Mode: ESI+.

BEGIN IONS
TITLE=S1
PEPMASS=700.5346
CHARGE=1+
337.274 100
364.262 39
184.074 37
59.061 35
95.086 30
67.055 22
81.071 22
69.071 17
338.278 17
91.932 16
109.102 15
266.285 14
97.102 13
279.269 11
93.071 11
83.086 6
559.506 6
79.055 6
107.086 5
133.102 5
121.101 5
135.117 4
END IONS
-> Likely formula C39H74NO7P ([M+H]+, ion C39H75NO7P+). Retention time: 12.9 min.
Assigned peaks: 364.262 C18H39NO4P+ | 337.274 C21H37O3+ | 279.269 C19H35O+ | 266.285 C18H36N+ | 135.117 C10H15+ | 133.102 C10H13+ | 121.101 C9H13+ | 109.102 C8H13+ | 107.086 C8H11+ | 97.102 C7H13+ | 95.086 C7H11+ | 93.071 C7H9+ | 83.086 C6H11+ | 81.071 C6H9+ | 79.055 C6H7+ | 69.071 C5H9+ | 67.055 C5H7+

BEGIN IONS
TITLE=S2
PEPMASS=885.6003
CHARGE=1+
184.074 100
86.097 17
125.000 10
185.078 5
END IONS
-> Ion formula probably C48H87NO11P+. The selected precursor is its M+1 isotope peak. Retention time: 12.9 min.

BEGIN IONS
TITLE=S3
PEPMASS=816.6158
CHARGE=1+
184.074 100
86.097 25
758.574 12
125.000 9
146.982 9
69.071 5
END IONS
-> Fragments with one fitting formula: 86.097 C5H12N+, 69.071 C5H9+. Formula: undetermined. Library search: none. Retention time: 12.8 min.

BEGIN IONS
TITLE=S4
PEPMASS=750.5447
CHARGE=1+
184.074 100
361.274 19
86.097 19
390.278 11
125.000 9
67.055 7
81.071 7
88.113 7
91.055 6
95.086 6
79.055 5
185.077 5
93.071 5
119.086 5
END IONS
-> Ion formula probably C43H77NO7P+. Retention time: 12.9 min.
Assigned peaks: 390.278 C20H41NO4P+ | 361.274 C23H37O3+ | 125.000 C2H6O4P+ | 119.086 C9H11+ | 95.086 C7H11+ | 93.071 C7H9+ | 91.055 C7H7+ | 88.113 C5H14N+ | 86.097 C5H12N+ | 81.071 C6H9+ | 79.055 C6H7+ | 67.055 C5H7+

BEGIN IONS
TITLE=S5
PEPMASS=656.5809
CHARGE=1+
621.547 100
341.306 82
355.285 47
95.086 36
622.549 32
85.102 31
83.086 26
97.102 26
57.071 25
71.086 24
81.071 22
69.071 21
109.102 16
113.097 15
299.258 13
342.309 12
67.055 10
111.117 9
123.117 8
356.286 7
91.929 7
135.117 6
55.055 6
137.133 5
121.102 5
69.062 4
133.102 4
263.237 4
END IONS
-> Ion formula probably C39H78NO6+. Retention time: 12.9 min.
Assigned peaks: 621.547 C39H73O5+ (loss of H2O + NH3) | 355.285 C21H39O4+ | 341.306 C21H41O3+ | 299.258 C18H35O3+ | 263.237 C18H31O+ | 137.133 C10H17+ | 135.117 C10H15+ | 133.102 C10H13+ | 123.117 C9H15+ | 121.102 C9H13+ | 113.097 C7H13O+ | 111.117 C8H15+ | 109.102 C8H13+ | 97.102 C7H13+ | 95.086 C7H11+ | 85.102 C6H13+ | 83.086 C6H11+ | 81.071 C6H9+ | 71.086 C5H11+ | 69.071 C5H9+ | 67.055 C5H7+ | 57.071 C4H9+ | 55.055 C4H7+

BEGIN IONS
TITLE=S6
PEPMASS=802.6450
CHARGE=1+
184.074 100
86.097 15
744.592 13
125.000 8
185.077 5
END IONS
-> Tentatively the lipid SM 39:3;O3 (C44H85N2O7P, [M+NH4]+). Retention time: 12.8 min.
Assigned peaks: 744.592 C42H83NO7P+ (loss of C2H6N2) | 125.000 C2H6O4P+ | 86.097 C5H12N+

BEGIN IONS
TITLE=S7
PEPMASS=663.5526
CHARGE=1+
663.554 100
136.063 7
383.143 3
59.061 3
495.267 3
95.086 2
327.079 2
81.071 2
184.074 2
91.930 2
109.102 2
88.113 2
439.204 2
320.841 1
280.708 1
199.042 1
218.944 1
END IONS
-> Fragments with one fitting formula: 109.102 C8H13+, 95.086 C7H11+, 88.113 C5H14N+, 81.071 C6H9+, 59.061 C2H7N2+. Formula: undetermined. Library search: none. Retention time: 12.8 min.

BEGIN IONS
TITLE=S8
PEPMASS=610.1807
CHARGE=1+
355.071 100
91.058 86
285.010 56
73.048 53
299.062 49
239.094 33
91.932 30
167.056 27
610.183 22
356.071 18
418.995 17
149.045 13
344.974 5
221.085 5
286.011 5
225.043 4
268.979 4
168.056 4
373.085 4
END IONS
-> Likely siloxane background ion. Retention time: 12.9 min.

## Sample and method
Sample origin: Homo sapiens
MS platform: Q-Exactive
Preparation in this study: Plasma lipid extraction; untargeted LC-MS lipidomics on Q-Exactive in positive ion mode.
Material: plasma
Clinical group: normal control
Method: positive mode LC-MS, Q-Exactive
Data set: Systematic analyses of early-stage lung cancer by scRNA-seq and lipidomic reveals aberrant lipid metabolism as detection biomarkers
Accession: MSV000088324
